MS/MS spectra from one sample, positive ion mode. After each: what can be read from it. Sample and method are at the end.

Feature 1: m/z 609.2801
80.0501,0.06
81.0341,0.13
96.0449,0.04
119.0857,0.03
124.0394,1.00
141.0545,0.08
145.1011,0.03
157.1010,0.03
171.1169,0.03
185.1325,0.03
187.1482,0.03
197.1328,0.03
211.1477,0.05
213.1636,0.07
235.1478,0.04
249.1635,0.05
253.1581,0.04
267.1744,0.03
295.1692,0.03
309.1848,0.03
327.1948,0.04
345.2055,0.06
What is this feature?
Best ion formula, uncertain: C33H41N2O9+. Collision energy 27.5.
Peak formulas, by exact mass: 80.0501 = C5H6N+; 81.0341 = C5H5O+; 124.0394 = C6H6NO2+; 141.0545 = C7H9O3+; 211.1477 = C16H19+; 213.1636 = C16H21+; 235.1478 = C18H19+; 249.1635 = C19H21+; 327.1948 = C21H27O3+; 345.2055 = C21H29O4+

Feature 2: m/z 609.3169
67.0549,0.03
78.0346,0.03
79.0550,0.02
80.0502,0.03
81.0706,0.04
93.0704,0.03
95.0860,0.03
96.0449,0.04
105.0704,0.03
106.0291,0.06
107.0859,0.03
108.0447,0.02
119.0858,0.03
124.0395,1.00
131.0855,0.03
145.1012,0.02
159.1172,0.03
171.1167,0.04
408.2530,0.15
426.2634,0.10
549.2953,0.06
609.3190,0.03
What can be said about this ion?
Ion C34H45N2O8+, likely [M+H]+ of C34H44N2O8; structure open. Collision energy 27.5.
Peak formulas, by exact mass: 106.0291 = C6H4NO+; 124.0395 = C6H6NO2+; 408.2530 = C26H34NO3+; 426.2634 = C26H36NO4+; 549.2953 = C32H41N2O6+ (C2H4O2 lost); 609.3190 = C34H45N2O8+ (precursor)

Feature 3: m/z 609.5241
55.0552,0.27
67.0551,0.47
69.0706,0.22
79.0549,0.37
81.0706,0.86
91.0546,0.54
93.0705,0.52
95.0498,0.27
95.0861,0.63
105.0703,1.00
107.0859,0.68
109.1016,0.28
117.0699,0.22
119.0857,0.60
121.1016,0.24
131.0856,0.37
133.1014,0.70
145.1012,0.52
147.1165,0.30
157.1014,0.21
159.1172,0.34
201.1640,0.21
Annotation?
Best ion formula, uncertain: C41H69O3+. Collision energy 27.5.
Peak formulas, by exact mass: 55.0552 = C4H7+; 67.0551 = C5H7+; 69.0706 = C5H9+; 79.0549 = C6H7+; 81.0706 = C6H9+; 91.0546 = C7H7+; 93.0705 = C7H9+; 95.0498 = C6H7O+; 95.0861 = C7H11+; 105.0703 = C8H9+; 107.0859 = C8H11+; 109.1016 = C8H13+; 117.0699 = C9H9+; 119.0857 = C9H11+; 121.1016 = C9H13+; 131.0856 = C10H11+; 133.1014 = C10H13+; 145.1012 = C11H13+; 147.1165 = C11H15+; 157.1014 = C12H13+; 159.1172 = C12H15+; 201.1640 = C15H21+

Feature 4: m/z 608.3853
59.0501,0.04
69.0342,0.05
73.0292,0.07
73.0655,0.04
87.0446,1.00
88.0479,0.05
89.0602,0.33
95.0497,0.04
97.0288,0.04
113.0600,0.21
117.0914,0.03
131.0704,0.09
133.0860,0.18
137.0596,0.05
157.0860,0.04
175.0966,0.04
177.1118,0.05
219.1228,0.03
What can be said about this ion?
[M+NH4]+ of C26H54O14, probably HO-PEG13-OH, OCCOCCOCCOCCOCCOCCOCCOCCOCCOCCOCCOCCOCCO. Class: Organooxygen compounds. Collision energy 27.5.
Peak formulas, by exact mass: 59.0501 = C3H7O+; 69.0342 = C4H5O+; 73.0292 = C3H5O2+; 87.0446 = C4H7O2+; 89.0602 = C4H9O2+ (*CCOCCO); 113.0600 = C6H9O2+; 131.0704 = C6H11O3+; 133.0860 = C6H13O3+ (*CCOCCOCCO); 137.0596 = C8H9O2+; 175.0966 = C8H15O4+; 177.1118 = C8H17O4+ (*CCOCCOCCOCCO)
Possible structures for C26H54O14 [M+NH4]+ (probability): HO-PEG13-OH, OCCOCCOCCOCCOCCOCCOCCOCCOCCOCCOCCOCCOCCO 78%; something else 22%

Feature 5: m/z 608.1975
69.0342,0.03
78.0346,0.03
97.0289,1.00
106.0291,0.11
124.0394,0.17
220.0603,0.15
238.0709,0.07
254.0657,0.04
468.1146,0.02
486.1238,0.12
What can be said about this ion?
Best ion formula, uncertain: C28H34NO14+. Class: Carboxylic acids and derivatives. Collision energy 27.5.
Peak formulas, by exact mass: 97.0289 = C5H5O2+; 106.0291 = C6H4NO+; 124.0394 = C6H6NO2+; 220.0603 = C11H10NO4+; 238.0709 = C11H12NO5+; 486.1238 = C20H24NO13+

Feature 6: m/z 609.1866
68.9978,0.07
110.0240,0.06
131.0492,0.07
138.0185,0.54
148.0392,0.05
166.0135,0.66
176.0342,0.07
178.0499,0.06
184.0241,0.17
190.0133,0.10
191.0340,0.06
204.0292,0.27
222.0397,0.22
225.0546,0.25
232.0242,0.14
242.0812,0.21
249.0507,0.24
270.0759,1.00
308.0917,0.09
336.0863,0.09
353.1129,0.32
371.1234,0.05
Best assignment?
Fragments with one fitting formula: 110.0240 C5H4NO2+. Ranked ion formulas (unconfirmed): C34H29N2O9+, score 0.29. Collision energy 27.5.

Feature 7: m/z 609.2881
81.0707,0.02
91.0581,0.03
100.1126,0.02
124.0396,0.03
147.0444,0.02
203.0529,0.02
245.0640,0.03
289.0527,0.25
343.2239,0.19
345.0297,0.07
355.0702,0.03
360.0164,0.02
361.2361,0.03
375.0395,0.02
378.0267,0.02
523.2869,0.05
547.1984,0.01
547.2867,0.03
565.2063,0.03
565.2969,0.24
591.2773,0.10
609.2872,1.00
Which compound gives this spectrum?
Ion C29H46NaO12+, likely [M+Na]+ of C29H46O12; structure open. Collision energy 27.5.
Peak formulas, by exact mass: 81.0707 = C6H9+; 147.0444 = C9H7O2+; 203.0529 = C6H12NaO6+; 245.0640 = C8H14NaO7+; 289.0527 = C9H14NaO9+; 343.2239 = C20H32NaO3+; 361.2361 = C20H34NaO4+; 523.2869 = C26H44NaO9+ (C3H2O3 lost); 547.2867 = C28H44NaO9+ (CH2O3 lost); 591.2773 = C29H44NaO11+ (H2O lost); 609.2872 = C29H46NaO12+ (precursor)

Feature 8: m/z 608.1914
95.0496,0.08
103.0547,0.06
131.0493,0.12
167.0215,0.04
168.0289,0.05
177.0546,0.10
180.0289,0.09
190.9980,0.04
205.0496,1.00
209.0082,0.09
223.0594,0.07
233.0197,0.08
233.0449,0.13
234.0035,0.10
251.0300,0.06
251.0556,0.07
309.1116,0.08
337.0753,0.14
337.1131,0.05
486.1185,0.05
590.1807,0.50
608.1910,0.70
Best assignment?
Losses from the precursor: H2O to 590.1807. Fragments with one fitting formula: 103.0547 C8H7+, 95.0496 C6H7O+. Ranked ion formulas (unconfirmed): C27H34N3O11S+, score 0.42. Collision energy 27.5.

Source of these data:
Organism listed for the study: Scutellaria barbata
MS platform: Q Exactive
Data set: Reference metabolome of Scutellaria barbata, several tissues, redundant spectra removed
